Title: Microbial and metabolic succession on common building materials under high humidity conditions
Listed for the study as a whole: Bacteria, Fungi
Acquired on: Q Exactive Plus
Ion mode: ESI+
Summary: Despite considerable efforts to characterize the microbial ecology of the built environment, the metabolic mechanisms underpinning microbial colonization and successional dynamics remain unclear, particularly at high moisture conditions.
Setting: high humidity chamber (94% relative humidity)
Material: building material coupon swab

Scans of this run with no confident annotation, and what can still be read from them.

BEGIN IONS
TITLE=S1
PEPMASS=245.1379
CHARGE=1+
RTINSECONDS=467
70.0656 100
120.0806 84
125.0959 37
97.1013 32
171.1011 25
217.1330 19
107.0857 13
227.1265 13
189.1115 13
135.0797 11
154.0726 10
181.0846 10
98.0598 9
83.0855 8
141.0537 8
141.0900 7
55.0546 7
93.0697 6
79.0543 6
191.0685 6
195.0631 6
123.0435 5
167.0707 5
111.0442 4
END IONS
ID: Small ions: 125.0959 C8H13O+, 120.0806 C8H10N+, 107.0857 C8H11+, 98.0598 C5H8NO+, 97.1013 C7H13+, 93.0697 C7H9+, 83.0855 C6H11+, 79.0543 C6H7+, 70.0656 C4H8N+, 55.0546 C4H7+. Formula: undetermined. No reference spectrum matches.

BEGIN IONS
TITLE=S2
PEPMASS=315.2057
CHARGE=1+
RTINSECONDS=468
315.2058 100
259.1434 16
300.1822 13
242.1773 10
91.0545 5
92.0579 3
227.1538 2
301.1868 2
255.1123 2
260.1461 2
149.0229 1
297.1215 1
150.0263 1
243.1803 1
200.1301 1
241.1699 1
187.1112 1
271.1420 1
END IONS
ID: Best ion formula, uncertain: C19H27N2O2+. Confidence 0.65.
Peaks:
- 91.0545 C7H7+
- 187.1112 C13H15O+ loss of C6H12N2O
- 227.1538 C15H19N2+ loss of C4H8O2
- 241.1699 C16H21N2+ loss of C3H6O2
- 242.1773 C16H22N2+•
- 259.1434 C15H19N2O2+ loss of C4H8
- 300.1822 C18H24N2O2+•
- 315.2058 precursor

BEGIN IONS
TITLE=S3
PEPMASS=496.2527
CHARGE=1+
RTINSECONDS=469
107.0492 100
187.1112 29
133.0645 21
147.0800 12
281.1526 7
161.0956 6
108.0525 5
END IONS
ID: [M+NH4]+ of C25H34O9; a weak lead is OCC1OC(OC(CCc2ccc(O)cc2)CC(O)CCc2ccc(O)cc2)C(O)C(O)C1O or something close to it. Confidence 0.52.
Peaks:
- 107.0492 C7H7O+
- 133.0645 C9H9O+
- 147.0800 C10H11O+
- 161.0956 C11H13O+
- 187.1112 C13H15O+
Chance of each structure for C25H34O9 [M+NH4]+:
- OCC1OC(OC(CCc2ccc(O)cc2)CC(O)CCc2ccc(O)cc2)C(O)C(O)C1O (0.52)
- OCC1OC(OC(CCc2ccc(O)cc2)C(O)CCCc2ccc(O)cc2)C(O)C(O)C1O (0.06)
- not listed (0.42)

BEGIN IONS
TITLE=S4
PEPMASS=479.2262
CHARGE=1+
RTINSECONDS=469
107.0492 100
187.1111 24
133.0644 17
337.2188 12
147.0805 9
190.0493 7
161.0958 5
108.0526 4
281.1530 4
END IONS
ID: [M+H]+ of C25H34O9; a weak lead is OCC1OC(OC(CCc2ccc(O)cc2)CC(O)CCc2ccc(O)cc2)C(O)C(O)C1O or something close to it. Confidence 0.60.
Peaks:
- 107.0492 C7H7O+
- 133.0644 C9H9O+
- 147.0805 C10H11O+
- 161.0958 C11H13O+
- 187.1111 C13H15O+
- 281.1530 C19H21O2+ loss of C6H14O7
Chance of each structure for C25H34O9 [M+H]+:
- OCC1OC(OC(CCc2ccc(O)cc2)CC(O)CCc2ccc(O)cc2)C(O)C(O)C1O (0.60)
- OCC1OC(OC(CCCCc2ccc(O)c(O)c2)CCc2ccc(O)cc2)C(O)C(O)C1O (0.05)
- not listed (0.35)

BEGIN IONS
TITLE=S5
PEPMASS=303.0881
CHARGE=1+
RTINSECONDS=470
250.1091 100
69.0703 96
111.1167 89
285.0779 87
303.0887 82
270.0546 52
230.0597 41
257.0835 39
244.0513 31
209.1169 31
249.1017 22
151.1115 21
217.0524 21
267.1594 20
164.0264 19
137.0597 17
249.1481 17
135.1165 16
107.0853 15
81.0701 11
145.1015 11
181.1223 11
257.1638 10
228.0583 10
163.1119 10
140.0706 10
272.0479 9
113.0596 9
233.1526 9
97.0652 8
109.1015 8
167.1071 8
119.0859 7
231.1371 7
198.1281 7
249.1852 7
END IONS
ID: C16H16ClN2O2+; most likely C16H15ClN2O2 as [M+H]+. No structure assigned. Confidence 0.88.
Peaks:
- 69.0703 C5H9+
- 81.0701 C6H9+
- 97.0652 C6H9O+
- 107.0853 C8H11+ loss of C8H5ClN2O2
- 109.1015 C8H13+ loss of C8H3ClN2O2
- 113.0596 C6H9O2+ loss of C10H7ClN2
- 119.0859 C9H11+ loss of C7H5ClN2O2
- 137.0597 C8H9O2+ loss of C8H7ClN2
- 140.0706 C7H10NO2+ loss of C9H6ClN
- 145.1015 C11H13+ loss of C5H3ClN2O2
- 164.0264 C9H7ClN+ loss of C7H9NO2
- 198.1281 C14H16N+ loss of C2ClNO2
- 217.0524 C12H10ClN2+ loss of C4H6O2
- 230.0597 C13H11ClN2+•
- 244.0513 C14H11ClNO+ loss of C2H5NO
- 249.1017 C16H13N2O+ loss of H3ClO
- 250.1091 C16H14N2O+•
- 257.0835 C15H14ClN2+ loss of CH2O2
- 270.0546 C15H11ClN2O+•
- 272.0479 C15H11ClNO2+ loss of CH5N
- 285.0779 C16H14ClN2O+ loss of H2O
- 303.0887 precursor
Chance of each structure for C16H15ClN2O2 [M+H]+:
- 8-Chlororugulovasine A, CNC1Cc2c[nH]c3c(Cl)ccc(c23)C12C=C(C)C(=O)O2 (0.48)
- not listed (0.52)

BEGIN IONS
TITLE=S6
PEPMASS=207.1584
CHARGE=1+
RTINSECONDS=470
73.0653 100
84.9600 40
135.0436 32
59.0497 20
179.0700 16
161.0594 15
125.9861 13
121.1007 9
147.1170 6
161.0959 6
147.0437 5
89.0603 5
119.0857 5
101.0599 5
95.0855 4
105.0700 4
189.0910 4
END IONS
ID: Best ion formula, uncertain: C10H23O4+. Confidence 0.57.
Peaks:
- 59.0497 C3H7O+ loss of C7H16O3
- 73.0653 C4H9O+ loss of C6H14O3
- 89.0603 C4H9O2+ loss of C6H14O2
- 95.0855 C7H11+ loss of C3H12O4
- 101.0599 C5H9O2+ loss of C5H14O2
- 105.0700 C8H9+ loss of C2H14O4
- 119.0857 C9H11+ loss of CH12O4
- 121.1007 C9H13+ loss of CH10O4
Chance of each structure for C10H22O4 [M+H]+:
- COCC(C)OCC(C)OCC(C)O (0.19)
- not listed (0.81)

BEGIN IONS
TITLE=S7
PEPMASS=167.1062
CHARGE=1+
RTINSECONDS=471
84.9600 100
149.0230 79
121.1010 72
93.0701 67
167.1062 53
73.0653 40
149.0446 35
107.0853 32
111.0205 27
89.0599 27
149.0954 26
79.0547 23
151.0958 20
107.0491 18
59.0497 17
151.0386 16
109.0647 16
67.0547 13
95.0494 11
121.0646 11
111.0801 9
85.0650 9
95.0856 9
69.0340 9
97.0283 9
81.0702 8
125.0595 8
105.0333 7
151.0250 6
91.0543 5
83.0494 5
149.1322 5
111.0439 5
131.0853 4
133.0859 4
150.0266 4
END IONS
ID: C10H15O2+; most likely C10H14O2 as [M+H]+. No structure assigned. Confidence 0.80.
Peaks:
- 59.0497 C3H7O+ loss of C7H8O
- 67.0547 C5H7+ loss of C5H8O2
- 69.0340 C4H5O+ loss of C6H10O
- 73.0653 C4H9O+ loss of C6H6O
- 79.0547 C6H7+ loss of C4H8O2
- 81.0702 C6H9+ loss of C4H6O2
- 83.0494 C5H7O+ loss of C5H8O
- 85.0650 C5H9O+ loss of C5H6O
- 91.0543 C7H7+ loss of C3H8O2
- 93.0701 C7H9+ loss of C3H6O2
- 95.0494 C6H7O+ loss of C4H8O
- 95.0856 C7H11+ loss of C3H4O2
- 97.0283 C5H5O2+ loss of C5H10
- 105.0333 C7H5O+ loss of C3H10O
- 107.0491 C7H7O+ loss of C3H8O
- 107.0853 C8H11+ loss of C2H4O2
- 109.0647 C7H9O+ loss of C3H6O
- 111.0439 C6H7O2+ loss of C4H8
- 111.0801 C7H11O+ loss of C3H4O
- 121.0646 C8H9O+ loss of C2H6O
- 121.1010 C9H13+ loss of CH2O2
- 125.0595 C7H9O2+ loss of C3H6
- 131.0853 C10H11+ loss of 2 H2O
- 149.0954 C10H13O+ loss of H2O
- 167.1062 precursor
Chance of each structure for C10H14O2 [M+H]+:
- C=C(C)C1CC(=O)C2(C)OC2C1 (0.35)
- Nepetalactone, CC1=COC(=O)C2C(C)CCC12 (0.11)
- Wine lactone, CC1=CC2OC(=O)C(C)C2CC1 (0.07)
- not listed (0.47)

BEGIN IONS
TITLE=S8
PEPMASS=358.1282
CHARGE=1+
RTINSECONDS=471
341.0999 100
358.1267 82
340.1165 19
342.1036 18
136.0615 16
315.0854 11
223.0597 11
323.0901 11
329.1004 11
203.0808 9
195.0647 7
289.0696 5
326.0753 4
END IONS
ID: C19H20NO6+; most likely C19H19NO6 as [M+H]+. No structure assigned.

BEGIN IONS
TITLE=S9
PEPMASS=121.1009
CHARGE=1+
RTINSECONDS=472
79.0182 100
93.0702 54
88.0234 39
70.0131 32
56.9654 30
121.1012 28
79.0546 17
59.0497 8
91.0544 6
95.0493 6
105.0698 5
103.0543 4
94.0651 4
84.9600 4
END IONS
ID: Composition C9H13+; not identified further. This scan alone may not settle the call. Much of the strong signal is not assigned to this ion.

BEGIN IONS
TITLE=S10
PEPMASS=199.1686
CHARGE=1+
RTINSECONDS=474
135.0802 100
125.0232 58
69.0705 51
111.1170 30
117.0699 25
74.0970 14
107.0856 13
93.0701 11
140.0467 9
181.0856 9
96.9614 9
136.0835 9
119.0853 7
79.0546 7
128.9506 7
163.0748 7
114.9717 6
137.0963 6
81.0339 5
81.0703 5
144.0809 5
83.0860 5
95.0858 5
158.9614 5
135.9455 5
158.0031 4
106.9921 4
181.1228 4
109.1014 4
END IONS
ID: C12H23O2+; most likely C12H22O2 as [M+H]+. No structure assigned. Much of the strong signal is not assigned to this ion.

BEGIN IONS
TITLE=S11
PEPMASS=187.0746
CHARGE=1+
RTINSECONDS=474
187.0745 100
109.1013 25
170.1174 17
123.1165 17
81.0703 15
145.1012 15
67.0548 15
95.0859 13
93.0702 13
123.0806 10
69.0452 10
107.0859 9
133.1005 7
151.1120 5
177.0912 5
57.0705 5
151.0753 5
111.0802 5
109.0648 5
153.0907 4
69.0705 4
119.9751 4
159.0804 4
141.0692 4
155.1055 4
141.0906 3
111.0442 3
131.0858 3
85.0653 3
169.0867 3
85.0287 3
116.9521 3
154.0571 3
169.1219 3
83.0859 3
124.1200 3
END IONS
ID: Best ion formula, uncertain: C12H11O2+.

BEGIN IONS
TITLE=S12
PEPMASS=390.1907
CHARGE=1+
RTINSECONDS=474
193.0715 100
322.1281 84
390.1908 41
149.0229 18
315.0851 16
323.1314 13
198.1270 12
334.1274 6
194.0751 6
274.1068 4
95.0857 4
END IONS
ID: [M+H]+ of C22H23N5O2, probably Roquefortine C, C=CC(C)(C)C12CC3C(O)=NC(=Cc4cnc[nH]4)C(=O)N3C1Nc1ccccc12.

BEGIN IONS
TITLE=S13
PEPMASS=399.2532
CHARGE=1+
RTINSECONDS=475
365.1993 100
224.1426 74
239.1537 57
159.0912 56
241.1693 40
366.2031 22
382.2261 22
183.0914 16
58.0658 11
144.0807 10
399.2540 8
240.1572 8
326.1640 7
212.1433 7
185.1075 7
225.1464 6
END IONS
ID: C26H31N4+; most likely C26H30N4 as [M+H]+. No structure assigned. Confidence 0.97.
Peaks:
- 58.0658 C3H8N+
- 144.0807 C10H10N+
- 159.0912 C10H11N2+
- 183.0914 C12H11N2+
- 185.1075 C12H13N2+
- 212.1433 C15H18N+ loss of C11H13N3
- 224.1426 C16H18N+ loss of C10H13N3
- 239.1537 C16H19N2+ loss of C10H12N2
- 241.1693 C16H21N2+ loss of C10H10N2
- 326.1640 C22H20N3+ loss of C4H11N
- 382.2261 C26H28N3+ loss of NH3
- 399.2540 precursor
Chance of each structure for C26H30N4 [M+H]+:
- Communesin K, CC(C)=CC1c2cccc3c2C24CCN1C1NCCC12c1ccccc1NC4N3C (0.41)
- c1ccc2c3c([nH]c2c1)C(CCCCC1NCCc2c1[nH]c1ccccc21)NCC3 (0.11)
- CC1(C)CC23c4ccccc4NC2N2C(c4[nH]c5ccccc5c4CC2(C)C)C3N1 (0.03)
- not listed (0.45)

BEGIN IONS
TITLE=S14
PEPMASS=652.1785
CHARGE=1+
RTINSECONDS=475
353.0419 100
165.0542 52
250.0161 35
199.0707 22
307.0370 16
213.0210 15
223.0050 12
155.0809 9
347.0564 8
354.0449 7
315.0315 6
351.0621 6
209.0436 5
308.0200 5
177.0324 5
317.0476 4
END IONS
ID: Best ion formula, uncertain: C28H34N3O13S+. Confidence 0.61.
Peaks:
- 155.0809 C7H11N2O2+
- 165.0542 C9H9O3+
- 199.0707 C8H11N2O4+
- 209.0436 C10H9O5+
- 213.0210 C9H9O4S+
- 317.0476 C16H13O5S+
- 347.0564 C8H15N2O13+
- 351.0621 C18H11N2O6+

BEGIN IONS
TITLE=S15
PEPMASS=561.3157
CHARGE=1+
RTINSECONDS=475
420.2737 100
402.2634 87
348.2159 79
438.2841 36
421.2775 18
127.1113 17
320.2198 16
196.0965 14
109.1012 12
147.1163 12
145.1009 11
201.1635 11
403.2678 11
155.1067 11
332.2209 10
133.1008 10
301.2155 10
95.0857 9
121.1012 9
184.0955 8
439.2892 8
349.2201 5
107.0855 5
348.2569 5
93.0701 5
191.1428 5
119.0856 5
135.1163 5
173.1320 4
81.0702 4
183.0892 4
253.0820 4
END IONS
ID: Small ions: 155.1067 C9H15O2+, 147.1163 C11H15+, 145.1009 C11H13+, 133.1008 C10H13+, 121.1012 C9H13+, 109.1012 C8H13+, 95.0857 C7H11+. Candidate ion formulas, none certain: C30H45N2O8+, score 0.24. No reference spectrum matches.

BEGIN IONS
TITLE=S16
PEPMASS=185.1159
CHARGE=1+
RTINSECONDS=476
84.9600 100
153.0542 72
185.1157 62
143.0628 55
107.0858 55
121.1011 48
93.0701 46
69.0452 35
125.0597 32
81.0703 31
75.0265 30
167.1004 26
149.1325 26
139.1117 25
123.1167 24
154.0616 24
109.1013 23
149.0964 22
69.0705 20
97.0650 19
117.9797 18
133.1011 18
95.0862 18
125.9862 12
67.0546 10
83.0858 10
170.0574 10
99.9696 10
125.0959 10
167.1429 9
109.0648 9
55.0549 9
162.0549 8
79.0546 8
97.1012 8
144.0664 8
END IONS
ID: Composition C10H17O3+; not identified further. This scan alone may not settle the call.
